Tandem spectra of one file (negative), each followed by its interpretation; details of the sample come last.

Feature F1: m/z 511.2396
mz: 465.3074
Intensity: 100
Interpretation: Tentative composition C22H39O13-. This ion alone may not settle the call. Much of the strong signal is not assigned to this ion. Retention 2588 s. Collision energy 35.

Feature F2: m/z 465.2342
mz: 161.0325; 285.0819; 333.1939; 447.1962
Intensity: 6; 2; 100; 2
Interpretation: Tentative composition C21H37O11-. Retention 2590 s. Collision energy 35.

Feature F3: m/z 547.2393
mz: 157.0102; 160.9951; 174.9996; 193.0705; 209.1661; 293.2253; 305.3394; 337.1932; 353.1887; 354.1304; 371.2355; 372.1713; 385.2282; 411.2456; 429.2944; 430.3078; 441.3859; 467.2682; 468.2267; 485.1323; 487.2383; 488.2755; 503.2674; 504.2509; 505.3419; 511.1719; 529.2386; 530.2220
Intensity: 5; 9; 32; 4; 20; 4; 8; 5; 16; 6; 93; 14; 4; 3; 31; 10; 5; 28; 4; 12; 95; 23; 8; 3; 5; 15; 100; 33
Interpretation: Tentative composition C25H39O13-. A better scan would help confirm this. Much of the strong signal is not assigned to this ion. Retention 2593 s. Collision energy 35.

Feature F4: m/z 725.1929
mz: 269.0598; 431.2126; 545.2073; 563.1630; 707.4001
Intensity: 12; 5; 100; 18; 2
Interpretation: Tentative composition C32H37O19-. A better scan would help confirm this. Retention 2594 s. Collision energy 35.

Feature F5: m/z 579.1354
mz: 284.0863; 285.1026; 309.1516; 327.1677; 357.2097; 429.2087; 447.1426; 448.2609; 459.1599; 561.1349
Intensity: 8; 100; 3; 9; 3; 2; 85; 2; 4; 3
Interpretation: Tentative composition C26H27O15-. This ion alone may not settle the call. Much of the strong signal is not assigned to this ion. Retention 2602 s. Collision energy 35.

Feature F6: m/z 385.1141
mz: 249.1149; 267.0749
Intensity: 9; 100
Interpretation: Tentative composition C17H21O10-. A better scan would help confirm this. Much of the strong signal is not assigned to this ion. Retention 2604 s. Collision energy 35.

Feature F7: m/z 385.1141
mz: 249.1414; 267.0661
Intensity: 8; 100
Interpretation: Tentative composition C17H21O10-. A better scan would help confirm this. Retention 2608 s. Collision energy 35.
Peak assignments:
- 267.0661: C16H11O4-

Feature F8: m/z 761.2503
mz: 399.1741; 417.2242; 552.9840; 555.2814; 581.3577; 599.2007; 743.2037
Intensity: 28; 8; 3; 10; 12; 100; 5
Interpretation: Composition C33H45O20-; not identified further. A better scan would help confirm this. Retention 2610 s. Collision energy 35.
Peak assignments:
- 399.1741: C30H23O-
- 417.2242: C31H29O-
- 599.2007: C27H35O15-

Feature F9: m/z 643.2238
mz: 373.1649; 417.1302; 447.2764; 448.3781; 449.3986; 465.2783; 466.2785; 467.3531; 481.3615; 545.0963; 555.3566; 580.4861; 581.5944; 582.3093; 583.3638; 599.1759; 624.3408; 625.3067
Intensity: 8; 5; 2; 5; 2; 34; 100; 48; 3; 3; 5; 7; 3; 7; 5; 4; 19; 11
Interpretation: Tentative composition C29H39O16-. A better scan would help confirm this. Much of the strong signal is not assigned to this ion. Retention 2624 s. Collision energy 35.

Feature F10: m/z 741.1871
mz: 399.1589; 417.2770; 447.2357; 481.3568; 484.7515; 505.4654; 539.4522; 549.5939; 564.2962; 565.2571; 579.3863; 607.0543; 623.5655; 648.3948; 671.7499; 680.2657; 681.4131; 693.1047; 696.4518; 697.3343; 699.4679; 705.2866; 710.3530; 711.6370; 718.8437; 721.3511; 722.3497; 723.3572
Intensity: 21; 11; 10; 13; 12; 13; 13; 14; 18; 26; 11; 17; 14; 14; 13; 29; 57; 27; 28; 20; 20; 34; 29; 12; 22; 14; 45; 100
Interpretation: Tentative composition C32H37O20-. A better scan would help confirm this. Much of the strong signal is not assigned to this ion. Retention 2634 s. Collision energy 35.

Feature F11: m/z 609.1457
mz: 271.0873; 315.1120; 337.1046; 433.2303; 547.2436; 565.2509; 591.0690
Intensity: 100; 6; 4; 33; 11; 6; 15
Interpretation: Composition C27H29O16-; not identified further. A better scan would help confirm this. Much of the strong signal is not assigned to this ion. Retention 2635 s. Collision energy 35.

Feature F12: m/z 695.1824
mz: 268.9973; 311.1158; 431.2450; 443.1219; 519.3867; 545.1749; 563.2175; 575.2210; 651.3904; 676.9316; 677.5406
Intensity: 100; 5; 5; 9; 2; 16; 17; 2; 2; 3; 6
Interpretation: Tentative composition C31H35O18-. This ion alone may not settle the call. Retention 2636 s. Collision energy 35.

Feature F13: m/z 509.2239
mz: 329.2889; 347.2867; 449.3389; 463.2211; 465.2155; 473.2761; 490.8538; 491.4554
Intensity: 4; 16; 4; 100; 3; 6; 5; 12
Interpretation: Formula candidates: C23H33N4O9- (28% of fragment height). Retention 2643 s. Collision energy 35.

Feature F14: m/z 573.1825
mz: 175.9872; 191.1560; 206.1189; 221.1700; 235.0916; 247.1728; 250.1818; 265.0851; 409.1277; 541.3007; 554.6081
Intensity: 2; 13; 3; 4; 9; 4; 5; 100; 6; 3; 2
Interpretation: Formula candidates: C33H28F3N2O2S- (74% of fragment height). Retention 2649 s. Collision energy 35.

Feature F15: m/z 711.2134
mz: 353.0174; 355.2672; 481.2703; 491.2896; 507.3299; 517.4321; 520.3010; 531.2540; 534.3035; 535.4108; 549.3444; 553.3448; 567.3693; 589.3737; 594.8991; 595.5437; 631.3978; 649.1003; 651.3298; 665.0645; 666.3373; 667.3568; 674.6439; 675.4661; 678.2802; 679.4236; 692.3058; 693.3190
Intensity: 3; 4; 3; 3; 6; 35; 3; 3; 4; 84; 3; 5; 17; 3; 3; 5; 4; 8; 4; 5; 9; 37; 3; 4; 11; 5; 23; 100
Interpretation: Tentative composition C32H39O18-. Much of the strong signal is not assigned to this ion. Retention 2662 s. Collision energy 35.

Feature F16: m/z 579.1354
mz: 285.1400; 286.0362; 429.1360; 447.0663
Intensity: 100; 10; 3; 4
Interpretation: Tentative composition C26H27O15-. A better scan would help confirm this. Much of the strong signal is not assigned to this ion. Retention 2668 s. Collision energy 35.

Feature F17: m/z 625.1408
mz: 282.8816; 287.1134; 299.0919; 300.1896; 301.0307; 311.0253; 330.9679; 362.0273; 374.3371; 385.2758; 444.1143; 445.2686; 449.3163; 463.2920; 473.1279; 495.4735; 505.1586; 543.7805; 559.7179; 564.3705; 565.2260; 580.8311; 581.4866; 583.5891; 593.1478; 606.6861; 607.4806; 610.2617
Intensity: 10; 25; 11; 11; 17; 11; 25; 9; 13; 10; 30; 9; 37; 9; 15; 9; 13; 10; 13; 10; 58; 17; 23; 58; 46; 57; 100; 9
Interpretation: Tentative composition C27H29O17-. Much of the strong signal is not assigned to this ion. Retention 2669 s. Collision energy 35.

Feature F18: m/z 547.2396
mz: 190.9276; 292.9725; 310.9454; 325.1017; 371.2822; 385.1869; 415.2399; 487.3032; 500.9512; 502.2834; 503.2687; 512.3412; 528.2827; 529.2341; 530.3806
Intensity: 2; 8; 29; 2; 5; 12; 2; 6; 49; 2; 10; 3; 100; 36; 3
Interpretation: Tentative composition C25H39O13-. Much of the strong signal is not assigned to this ion. Retention 2677 s. Collision energy 35.

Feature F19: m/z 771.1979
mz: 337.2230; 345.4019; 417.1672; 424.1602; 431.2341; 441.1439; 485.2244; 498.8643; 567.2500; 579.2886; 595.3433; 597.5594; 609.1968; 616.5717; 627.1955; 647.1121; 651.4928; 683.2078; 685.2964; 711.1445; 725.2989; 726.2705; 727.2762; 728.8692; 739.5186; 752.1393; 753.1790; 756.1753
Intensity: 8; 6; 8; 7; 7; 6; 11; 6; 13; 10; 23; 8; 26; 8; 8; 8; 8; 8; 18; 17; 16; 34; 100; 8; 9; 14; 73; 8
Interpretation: Tentative composition C33H39O21-. Much of the strong signal is not assigned to this ion. Retention 2682 s. Collision energy 35.

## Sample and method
Listed for the study as a whole: Petroselinum crispum, blank sample
Instrument: LTQ-FT (Thermo Fisher Scientific)
Run details: treatment: greenhouse grown; tissue: shoot; organism: Petroselinum crispum
Study: LC-MS analysis of parsley
Repository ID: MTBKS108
